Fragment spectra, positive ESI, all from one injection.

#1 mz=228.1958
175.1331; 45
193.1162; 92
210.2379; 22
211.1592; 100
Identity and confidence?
Tentative composition C13H26NO2+. A better scan would help confirm this. Some main peaks are unassigned, so the spectrum may be mixed. Eluted at 6.0 min.

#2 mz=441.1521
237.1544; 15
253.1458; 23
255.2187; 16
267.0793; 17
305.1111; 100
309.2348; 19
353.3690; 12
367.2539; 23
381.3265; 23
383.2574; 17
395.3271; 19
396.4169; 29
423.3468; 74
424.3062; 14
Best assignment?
Tentative composition C22H26NaO8+. Eluted at 6.2 min.

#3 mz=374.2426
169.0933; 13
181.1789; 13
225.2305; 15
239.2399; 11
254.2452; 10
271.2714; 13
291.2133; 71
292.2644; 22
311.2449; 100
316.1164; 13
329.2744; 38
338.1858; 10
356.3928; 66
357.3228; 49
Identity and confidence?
Tentative composition C21H32N3O3+. A better scan would help confirm this. Eluted at 6.2 min.

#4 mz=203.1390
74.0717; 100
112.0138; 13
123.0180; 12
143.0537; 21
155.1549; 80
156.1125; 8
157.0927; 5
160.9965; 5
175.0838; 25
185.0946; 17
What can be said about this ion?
By mass alone: 156.1125 C7H14N3O+, 155.1549 C9H19N2+. Eluted at 6.3 min.

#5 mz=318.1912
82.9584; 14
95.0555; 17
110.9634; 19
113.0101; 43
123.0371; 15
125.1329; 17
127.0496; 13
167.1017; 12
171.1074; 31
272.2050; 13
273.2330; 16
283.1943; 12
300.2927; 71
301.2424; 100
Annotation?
By mass alone: 127.0496 C5H7N2O2+, 125.1329 C9H17+. Eluted at 6.3 min.

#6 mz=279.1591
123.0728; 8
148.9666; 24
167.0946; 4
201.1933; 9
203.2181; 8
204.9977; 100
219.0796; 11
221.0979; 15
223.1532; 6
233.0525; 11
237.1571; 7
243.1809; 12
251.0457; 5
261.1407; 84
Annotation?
Composition C16H23O4+; not identified further. A better scan would help confirm this. Some main peaks are unassigned, so the spectrum may be mixed. Eluted at 6.5 min.

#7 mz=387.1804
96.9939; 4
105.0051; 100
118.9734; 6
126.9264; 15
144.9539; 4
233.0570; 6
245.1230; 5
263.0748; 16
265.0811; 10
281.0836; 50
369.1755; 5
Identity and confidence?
Tentative composition C22H27O6+. A better scan would help confirm this. Some main peaks are unassigned, so the spectrum may be mixed. Eluted at 6.8 min.

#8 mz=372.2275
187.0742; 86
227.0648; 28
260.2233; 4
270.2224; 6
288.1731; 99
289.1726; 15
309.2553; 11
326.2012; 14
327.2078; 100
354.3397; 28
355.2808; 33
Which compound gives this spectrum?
Formula candidates: C21H30N3O3+ (48% of fragment height). Eluted at 6.8 min.

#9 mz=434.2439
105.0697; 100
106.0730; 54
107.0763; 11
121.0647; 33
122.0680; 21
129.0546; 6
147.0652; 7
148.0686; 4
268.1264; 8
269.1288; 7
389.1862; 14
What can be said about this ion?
Precursor loses C2H7N to 389.1862. By mass alone: 129.0546 C6H9O3+, 121.0647 C8H9O+, 105.0697 C8H9+. Eluted at 7.1 min.

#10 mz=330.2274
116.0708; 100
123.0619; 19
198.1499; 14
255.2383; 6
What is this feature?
Tentative composition C17H32NO5+. Confidence 0.85. Eluted at 7.2 min.
Peaks:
- 116.0708 = C5H10NO2+

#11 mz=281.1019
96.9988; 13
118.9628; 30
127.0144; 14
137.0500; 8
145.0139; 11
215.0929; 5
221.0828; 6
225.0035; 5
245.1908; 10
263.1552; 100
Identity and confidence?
Composition C14H17O6+; not identified further. A better scan would help confirm this. Some main peaks are unassigned, so the spectrum may be mixed. Eluted at 7.2 min.

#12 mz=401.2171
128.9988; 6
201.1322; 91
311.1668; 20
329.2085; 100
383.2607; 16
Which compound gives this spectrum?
Composition C20H33O8+; not identified further. A better scan would help confirm this. Some main peaks are unassigned, so the spectrum may be mixed. Eluted at 7.3 min.

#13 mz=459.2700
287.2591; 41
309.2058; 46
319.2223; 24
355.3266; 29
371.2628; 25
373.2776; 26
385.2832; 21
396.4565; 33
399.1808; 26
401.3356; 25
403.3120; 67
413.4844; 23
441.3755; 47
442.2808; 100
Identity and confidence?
Composition C22H39N2O8+; not identified further. This ion alone may not settle the call. Some main peaks are unassigned, so the spectrum may be mixed. Eluted at 7.3 min.

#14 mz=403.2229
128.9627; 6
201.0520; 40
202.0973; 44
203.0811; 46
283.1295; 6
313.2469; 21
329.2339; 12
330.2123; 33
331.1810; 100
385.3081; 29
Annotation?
Tentative composition C20H33O8+. What was isolated is the M+2 isotope of that ion. Eluted at 7.3 min.

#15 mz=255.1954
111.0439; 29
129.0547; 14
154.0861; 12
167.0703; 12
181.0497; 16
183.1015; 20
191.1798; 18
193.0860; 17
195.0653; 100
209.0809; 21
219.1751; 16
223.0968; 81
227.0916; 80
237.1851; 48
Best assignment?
Likely formula C15H26O3 ([M+H]+, ion C15H27O3+). Some main peaks are unassigned, so the spectrum may be mixed. Eluted at 7.4 min.

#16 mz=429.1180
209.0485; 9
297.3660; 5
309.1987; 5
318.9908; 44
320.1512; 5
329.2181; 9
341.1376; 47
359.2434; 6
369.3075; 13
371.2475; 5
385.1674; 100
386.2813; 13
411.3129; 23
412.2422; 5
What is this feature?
Tentative composition C22H21O9+. A better scan would help confirm this. Some main peaks are unassigned, so the spectrum may be mixed. Eluted at 7.5 min.

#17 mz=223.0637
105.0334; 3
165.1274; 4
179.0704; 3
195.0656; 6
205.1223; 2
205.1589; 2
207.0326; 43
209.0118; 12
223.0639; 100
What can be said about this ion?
Reads as siloxane background ion. Confidence 0.95. Eluted at 7.6 min.

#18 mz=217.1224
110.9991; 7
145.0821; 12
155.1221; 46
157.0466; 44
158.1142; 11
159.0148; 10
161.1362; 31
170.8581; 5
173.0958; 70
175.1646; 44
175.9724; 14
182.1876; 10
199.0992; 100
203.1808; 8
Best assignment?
Composition C14H17O2+; not identified further. A better scan would help confirm this. Some main peaks are unassigned, so the spectrum may be mixed. Eluted at 7.7 min.

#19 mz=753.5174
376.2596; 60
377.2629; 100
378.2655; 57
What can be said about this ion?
Possibly a dimer of the ion at 377.2629. Formula candidates: C41H74N2O8P+ (60% of fragment height). Eluted at 8.2 min.

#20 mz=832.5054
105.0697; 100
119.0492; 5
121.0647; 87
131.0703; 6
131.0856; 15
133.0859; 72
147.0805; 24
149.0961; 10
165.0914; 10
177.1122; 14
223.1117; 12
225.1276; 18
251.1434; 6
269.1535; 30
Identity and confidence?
Likely formula C42H70O15 ([M+NH4]+, ion C42H74NO15+). Confidence 0.86. Eluted at 8.2 min.
Ranked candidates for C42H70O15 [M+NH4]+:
- OCCOCCOCCOCCOCCOCCOCCOCCOCCOCCOCCOCCOCCOCCOc1ccc(CCc2ccccc2)cc1 (in silico) (13%)
- CC(c1ccccc1)c1ccc(OCCOCCOCCOCCOCCOCCOCCOCCOCCOCCOCCOCCOCCOCCO)cc1 (in silico) (4%)
- none of these (83%)
Peaks:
- 105.0697 = C8H9+
- 119.0492 = C8H7O+
- 121.0647 = C8H9O+
- 131.0703 = C6H11O3+
- 131.0856 = C10H11+
- 133.0859 = C6H13O3+
- 147.0805 = C10H11O+
- 149.0961 = C10H13O+
- 165.0914 = C10H13O2+
- 177.1122 = C8H17O4+
- 223.1117 = C16H15O+
- 225.1276 = C16H17O+
- 251.1434 = C18H19O+
- 269.1535 = C18H21O2+

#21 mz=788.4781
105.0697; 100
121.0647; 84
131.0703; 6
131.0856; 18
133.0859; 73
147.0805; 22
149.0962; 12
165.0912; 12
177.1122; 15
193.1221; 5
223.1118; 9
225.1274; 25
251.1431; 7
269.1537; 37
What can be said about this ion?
Likely formula C40H66O14 ([M+NH4]+, ion C40H70NO14+). Confidence 0.80. Eluted at 8.2 min.
Peaks:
- 105.0697 = C8H9+
- 121.0647 = C8H9O+
- 131.0703 = C6H11O3+
- 131.0856 = C10H11+
- 133.0859 = C6H13O3+
- 147.0805 = C10H11O+
- 149.0962 = C10H13O+
- 165.0912 = C10H13O2+
- 177.1122 = C8H17O4+
- 193.1221 = C12H17O2+
- 223.1118 = C16H15O+
- 225.1274 = C16H17O+
- 251.1431 = C18H19O+
- 269.1537 = C18H21O2+

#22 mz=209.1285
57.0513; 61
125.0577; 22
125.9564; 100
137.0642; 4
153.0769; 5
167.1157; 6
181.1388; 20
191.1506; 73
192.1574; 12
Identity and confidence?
Composition C11H17N2O2+; not identified further. A better scan would help confirm this. Some main peaks are unassigned, so the spectrum may be mixed. Eluted at 8.3 min.

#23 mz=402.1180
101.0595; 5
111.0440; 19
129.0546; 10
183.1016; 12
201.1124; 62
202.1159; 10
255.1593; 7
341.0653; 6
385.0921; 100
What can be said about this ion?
Likely formula C20H16O8 ([M+NH4]+, ion C20H20NO8+). Confidence 0.85. Eluted at 8.4 min.
Ranked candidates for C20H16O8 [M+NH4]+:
- O=C1OCCOC(=O)c2ccc(cc2)C(=O)OCCOC(=O)c2ccc1cc2 (44%)
- O=C1OCCOC(=O)c2cccc(c2)C(=O)OCCOC(=O)c2cccc1c2 (16%)
- none of these (40%)
Peaks:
- 101.0595 = C5H9O2+
- 111.0440 = C6H7O2+
- 129.0546 = C6H9O3+
- 183.1016 = C10H15O3+
- 341.0653 = C18H13O7+
- 385.0921 = C20H17O8+

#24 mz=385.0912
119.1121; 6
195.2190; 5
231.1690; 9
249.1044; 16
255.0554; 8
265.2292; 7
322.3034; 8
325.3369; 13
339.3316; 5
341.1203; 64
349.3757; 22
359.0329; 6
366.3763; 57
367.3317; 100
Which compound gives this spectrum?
Tentative composition C20H17O8+. A better scan would help confirm this. Eluted at 8.4 min.

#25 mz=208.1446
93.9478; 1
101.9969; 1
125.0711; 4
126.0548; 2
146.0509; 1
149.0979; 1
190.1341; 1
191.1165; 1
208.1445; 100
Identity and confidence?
Composition C11H18N3O+; not identified further. A better scan would help confirm this. Confidence 0.94. Eluted at 8.4 min.
Peaks:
- 125.0711 = C6H9N2O+
- 190.1341 = C11H16N3+
- 208.1445 = C11H18N3O+ (precursor)

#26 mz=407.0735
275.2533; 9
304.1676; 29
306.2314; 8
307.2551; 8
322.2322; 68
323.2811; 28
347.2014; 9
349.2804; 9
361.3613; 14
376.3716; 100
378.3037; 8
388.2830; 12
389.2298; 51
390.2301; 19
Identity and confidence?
Tentative composition C20H16NaO8+. Some main peaks are unassigned, so the spectrum may be mixed. Eluted at 8.5 min.

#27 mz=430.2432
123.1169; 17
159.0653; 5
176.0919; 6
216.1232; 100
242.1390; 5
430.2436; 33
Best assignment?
Likely COC(=O)CCC(=O)OCCN1C(C)(C)CC(OC(=O)CCC(=O)OC)CC1(C)C (C21H35NO8, [M+H]+). Class: Carboxylic acids and derivatives. Confidence 0.77. Eluted at 8.5 min.
Ranked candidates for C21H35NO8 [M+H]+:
- COC(=O)CCC(=O)OCCN1C(C)(C)CC(OC(=O)CCC(=O)OC)CC1(C)C (77%)
- none of these (23%)
Peaks:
- 123.1169 = C9H15+
- 159.0653 = C7H11O4+ from *CCOC(=O)CCC(=O)OC
- 176.0919 = C7H14NO4+
- 216.1232 = C10H18NO4+
- 242.1390 = C12H20NO4+
- 430.2436 = C21H36NO8+ (precursor)

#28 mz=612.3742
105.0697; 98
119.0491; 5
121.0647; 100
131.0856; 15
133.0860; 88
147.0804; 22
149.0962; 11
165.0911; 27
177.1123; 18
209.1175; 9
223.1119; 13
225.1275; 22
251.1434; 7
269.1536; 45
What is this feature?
Likely formula C32H50O10 ([M+NH4]+, ion C32H54NO10+). Confidence 0.87. Eluted at 8.6 min.
Ranked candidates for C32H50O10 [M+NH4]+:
- CC(c1ccccc1)c1ccc(OCCOCCOCCOCCOCCOCCOCCOCCOCCO)cc1 (in silico) (9%)
- OCCOCCOCCOCCOCCOCCOCCOCCOCCOc1ccccc1CCc1ccccc1 (in silico) (3%)
- none of these (88%)
Peaks:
- 105.0697 = C8H9+
- 119.0491 = C8H7O+
- 121.0647 = C8H9O+
- 131.0856 = C10H11+
- 133.0860 = C6H13O3+
- 147.0804 = C10H11O+
- 149.0962 = C10H13O+
- 165.0911 = C10H13O2+
- 177.1123 = C8H17O4+
- 209.1175 = C12H17O3+
- 223.1119 = C16H15O+
- 225.1275 = C16H17O+
- 251.1434 = C18H19O+
- 269.1536 = C18H21O2+

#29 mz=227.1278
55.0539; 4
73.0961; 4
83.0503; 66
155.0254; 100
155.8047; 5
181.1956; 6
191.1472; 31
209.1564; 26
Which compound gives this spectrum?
Composition C12H19O4+; not identified further. A better scan would help confirm this. Some main peaks are unassigned, so the spectrum may be mixed. Eluted at 8.6 min.

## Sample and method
Organism: Homo sapiens
Mass spectrometer: LTQ Orbitrap Velos
Material: primary lung fibroblasts
Treatment: icMERS-CoV infection
Time: 48 h
Method: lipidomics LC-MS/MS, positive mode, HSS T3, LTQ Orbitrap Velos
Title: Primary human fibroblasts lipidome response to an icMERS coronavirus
